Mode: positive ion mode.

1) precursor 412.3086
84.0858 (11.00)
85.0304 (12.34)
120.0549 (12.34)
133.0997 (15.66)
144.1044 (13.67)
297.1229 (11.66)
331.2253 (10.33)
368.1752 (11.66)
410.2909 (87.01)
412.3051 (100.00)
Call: Ion formula probably C23H42NO5+. This scan alone may not settle the call. RT 4.9 min.

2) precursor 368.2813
85.0282 (25.00) (C4H5O2+)
107.0895 (2.30)
121.1028 (3.42) (C9H13+)
180.1086 (2.70)
207.1740 (2.37) (C14H23O+)
255.0303 (2.43)
338.8701 (2.76)
348.1254 (2.37)
366.2685 (5.26)
368.2816 (100.00) (C21H38NO4+ (precursor))
Call: Ion formula probably C21H38NO4+. RT 4.9 min.

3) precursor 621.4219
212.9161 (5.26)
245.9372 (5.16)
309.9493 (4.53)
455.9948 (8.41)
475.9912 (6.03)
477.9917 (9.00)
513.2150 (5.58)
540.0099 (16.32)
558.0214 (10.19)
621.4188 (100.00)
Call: Composition C30H62NaO11+; not identified further. Another ion of the same compound would help confirm this. RT 4.9 min.

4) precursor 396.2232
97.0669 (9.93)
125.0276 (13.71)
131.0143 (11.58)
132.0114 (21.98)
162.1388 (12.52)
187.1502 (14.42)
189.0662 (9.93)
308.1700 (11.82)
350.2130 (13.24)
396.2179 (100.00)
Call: Low-mass fragments fit 97.0669 C6H9O+. Formula: undetermined. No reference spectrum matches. RT 4.9 min.

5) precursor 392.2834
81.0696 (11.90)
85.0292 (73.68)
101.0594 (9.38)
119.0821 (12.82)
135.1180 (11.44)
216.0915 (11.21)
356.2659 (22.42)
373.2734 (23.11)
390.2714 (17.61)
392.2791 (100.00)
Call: Ion formula probably C23H38NO4+. This scan alone may not settle the call. RT 4.9 min.

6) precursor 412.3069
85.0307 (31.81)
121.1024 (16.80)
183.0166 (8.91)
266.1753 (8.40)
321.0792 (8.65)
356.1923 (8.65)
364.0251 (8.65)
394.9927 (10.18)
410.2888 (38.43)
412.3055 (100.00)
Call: Ion formula probably C23H42NO5+. RT 4.9 min.

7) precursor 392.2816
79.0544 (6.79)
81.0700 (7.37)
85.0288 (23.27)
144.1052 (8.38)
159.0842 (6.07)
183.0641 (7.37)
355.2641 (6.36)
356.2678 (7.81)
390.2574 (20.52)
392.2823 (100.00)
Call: Ion formula probably C23H38NO4+. RT 4.9 min.

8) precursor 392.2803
85.0278 (48.46) (C4H5O2+)
93.0693 (6.19) (C7H9+)
119.0853 (5.15) (C9H11+)
135.1169 (6.07) (C10H15+)
144.1013 (13.75) (C7H14NO2+)
247.1815 (4.01)
265.8758 (4.47)
379.6665 (4.81)
390.2682 (27.37)
392.2808 (100.00) (C23H38NO4+ (precursor))
Call: Ion formula probably C23H38NO4+. This scan alone may not settle the call. RT 4.9 min.

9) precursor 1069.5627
177.1659 (23.03) (C13H21+)
309.1156 (22.57) (C19H17O4+)
423.3635 (100.00) (C30H47O+)
424.3668 (28.03)
567.4077 (70.31)
585.4132 (22.80)
743.4387 (26.12)
761.4490 (19.48)
923.5099 (33.74) (C48H75O17+)
1069.5509 (31.13) (C54H85O21+ (precursor))
Call: Tentatively Soyasaponin bg, CC1=C(O)C(=O)CC(OC2CC(C)(C)CC3C4=CCC5C6(C)CCC(OC7OC(C(=O)O)C(O)C(O)C7OC7OC(CO)C(O)C(O)C7OC7OC(C)C(O)C(O)C7O)C(C)(CO)C6CCC5(C)C4(C)CCC23C)O1 or a related isomer (C54H84O21, [M+H]+). RT 4.9 min.
Candidates for C54H84O21 [M+H]+, with the chance of each: Soyasaponin bg, CC1=C(O)C(=O)CC(OC2CC(C)(C)CC3C4=CCC5C6(C)CCC(OC7OC(C(=O)O)C(O)C(O)C7OC7OC(CO)C(O)C(O)C7OC7OC(C)C(O)C(O)C7O)C(C)(CO)C6CCC5(C)C4(C)CCC23C)O1 0.58; not listed 0.42

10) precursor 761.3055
227.1162 (10.95)
241.1333 (23.35) (C15H17N2O+)
299.1409 (100.00)
300.1439 (13.37)
301.1533 (12.88)
464.2212 (25.29)
475.1734 (71.68)
476.1756 (29.47)
583.2573 (10.47)
640.2427 (13.84) (C33H38NO12+)
Call: Likely formula C39H44N4O12 ([M+H]+, ion C39H45N4O12+). Likely class: Tetrapyrroles and derivatives. RT 4.9 min.
Candidates for C39H44N4O12 [M+H]+, with the chance of each: Bilirubin glucuronide, C=CC1=C(C)C(=Cc2[nH]c(Cc3[nH]c(C=C4NC(=O)C(C)=C4C=C)c(C)c3CCC(=O)O)c(CCC(=O)OC3OC(C(=O)O)C(O)C(O)C3O)c2C)NC1=O 0.22; mono(glucosyluronic acid)bilirubin, C=CC1=C(C)C(=Cc2[nH]c(Cc3[nH]c(C=C4NC(=O)C(C)=C4C=C)c(C)c3CCC(=O)OC3OC(C(=O)O)C(O)C(O)C3O)c(CCC(=O)O)c2C)NC1=O 0.13; C=CC1=C(C)C(=Cc2[nH]c(Cc3[nH]c(C=C4NC(=O)C(C)=C4C=C)c(C)c3CCC(=O)O)c(CCC(=O)OC3C(O)OC(C(=O)O)C(O)C3O)c2C)NC1=O 0.07; C=CC1=C(C)C(=Cc2[nH]c(Cc3[nH]c(C=C4NC(=O)C(C)=C4C=C)c(C)c3CCC(=O)OC3C(O)C(O)OC(C(=O)O)C3O)c(CCC(=O)O)c2C)NC1=O 0.04; C=CC1=C(C)C(=Cc2[nH]c(Cc3[nH]c(C=C4NC(=O)C(C)=C4C=C)c(C)c3CCC(=O)O)c(CCC(=O)OC3C(O)C(O)OC(C(=O)O)C3O)c2C)NC1=O 0.03; not listed 0.51

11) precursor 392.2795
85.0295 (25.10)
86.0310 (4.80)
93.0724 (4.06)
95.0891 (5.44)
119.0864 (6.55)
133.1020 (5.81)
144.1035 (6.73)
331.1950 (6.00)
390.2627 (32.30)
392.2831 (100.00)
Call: Ion formula probably C23H38NO4+. RT 4.9 min.

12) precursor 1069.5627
85.0304 (17.54) (C4H5O2+)
145.0508 (58.79) (C6H9O4+)
203.1882 (19.30)
405.3512 (20.76) (C30H45+)
423.3647 (100.00) (C30H47O+)
424.3670 (28.66)
567.4061 (45.02)
568.4017 (25.15)
585.4169 (19.01)
923.4887 (18.13)
Call: Tentatively Soyasaponin bg, CC1=C(O)C(=O)CC(OC2CC(C)(C)CC3C4=CCC5C6(C)CCC(OC7OC(C(=O)O)C(O)C(O)C7OC7OC(CO)C(O)C(O)C7OC7OC(C)C(O)C(O)C7O)C(C)(CO)C6CCC5(C)C4(C)CCC23C)O1 or a related isomer (C54H84O21, [M+H]+). RT 4.9 min.
Candidates for C54H84O21 [M+H]+, with the chance of each: Soyasaponin bg, CC1=C(O)C(=O)CC(OC2CC(C)(C)CC3C4=CCC5C6(C)CCC(OC7OC(C(=O)O)C(O)C(O)C7OC7OC(CO)C(O)C(O)C7OC7OC(C)C(O)C(O)C7O)C(C)(CO)C6CCC5(C)C4(C)CCC23C)O1 0.55; not listed 0.45

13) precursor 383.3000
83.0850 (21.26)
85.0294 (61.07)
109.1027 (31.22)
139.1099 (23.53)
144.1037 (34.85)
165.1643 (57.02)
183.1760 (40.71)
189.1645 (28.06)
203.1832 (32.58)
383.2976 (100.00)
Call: Low-mass fragments fit 109.1027 C8H13+, 85.0294 C4H5O2+, 83.0850 C6H11+. Formula: undetermined. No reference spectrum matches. RT 4.9 min.

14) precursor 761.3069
226.1111 (9.53)
297.1266 (13.89)
299.1411 (100.00)
300.1429 (18.95)
464.2208 (16.42)
465.2275 (8.61)
475.1761 (68.07)
476.1742 (24.80)
640.2491 (10.57) (C32H38N3O11+)
759.2901 (13.55)
Call: Likely formula C39H44N4O12 ([M+H]+, ion C39H45N4O12+). This scan alone may not settle the call. RT 4.9 min.
Candidates for C39H44N4O12 [M+H]+, with the chance of each: Bilirubin glucuronide, C=CC1=C(C)C(=Cc2[nH]c(Cc3[nH]c(C=C4NC(=O)C(C)=C4C=C)c(C)c3CCC(=O)O)c(CCC(=O)OC3OC(C(=O)O)C(O)C(O)C3O)c2C)NC1=O 0.19; mono(glucosyluronic acid)bilirubin, C=CC1=C(C)C(=Cc2[nH]c(Cc3[nH]c(C=C4NC(=O)C(C)=C4C=C)c(C)c3CCC(=O)OC3OC(C(=O)O)C(O)C(O)C3O)c(CCC(=O)O)c2C)NC1=O 0.11; C=CC1=C(C)C(=Cc2[nH]c(Cc3[nH]c(C=C4NC(=O)C(C)=C4C=C)c(C)c3CCC(=O)O)c(CCC(=O)OC3C(O)OC(C(=O)O)C(O)C3O)c2C)NC1=O 0.05; C=CC1=C(C)C(=Cc2[nH]c(Cc3[nH]c(C=C4NC(=O)C(C)=C4C=C)c(C)c3CCC(=O)OC3C(O)C(O)OC(C(=O)O)C3O)c(CCC(=O)O)c2C)NC1=O 0.03; not listed 0.62

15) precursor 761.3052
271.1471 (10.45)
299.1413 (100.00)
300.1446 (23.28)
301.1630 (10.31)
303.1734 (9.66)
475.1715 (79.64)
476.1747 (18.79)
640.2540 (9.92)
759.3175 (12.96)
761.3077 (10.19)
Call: Ion formula probably C39H45N4O12+. RT 5.0 min.
Candidates for C39H44N4O12 [M+H]+, with the chance of each: Bilirubin glucuronide, C=CC1=C(C)C(=Cc2[nH]c(Cc3[nH]c(C=C4NC(=O)C(C)=C4C=C)c(C)c3CCC(=O)O)c(CCC(=O)OC3OC(C(=O)O)C(O)C(O)C3O)c2C)NC1=O 0.22; mono(glucosyluronic acid)bilirubin, C=CC1=C(C)C(=Cc2[nH]c(Cc3[nH]c(C=C4NC(=O)C(C)=C4C=C)c(C)c3CCC(=O)OC3OC(C(=O)O)C(O)C(O)C3O)c(CCC(=O)O)c2C)NC1=O 0.10; C=CC1=C(C)C(=Cc2[nH]c(Cc3[nH]c(C=C4NC(=O)C(C)=C4C=C)c(C)c3CCC(=O)O)c(CCC(=O)OC3C(O)OC(C(=O)O)C(O)C3O)c2C)NC1=O 0.06; C=CC1=C(C)C(=CC2=NC(Cc3[nH]c(C=C4NC(=O)C(C)=C4C=C)c(C)c3CCC(=O)OC3OC(C(=O)O)C(O)C(O)C3O)C(CCC(=O)O)=C2C)NC1=O 0.04; C=CC1=C(C)C(=Cc2[nH]c(Cc3[nH]c(C=C4NC(=O)C(C)=C4C=C)c(C)c3CCC(=O)OC3C(O)C(O)OC(C(=O)O)C3O)c(CCC(=O)O)c2C)NC1=O 0.03; not listed 0.55

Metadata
Species: Homo sapiens
Acquired on: impact
Time: day 2
Material: feces
Method: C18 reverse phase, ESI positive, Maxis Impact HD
Clinical group: healthy
Extract: ethanol-water (9:1)
Data set: Malawi Legume Study
Accession: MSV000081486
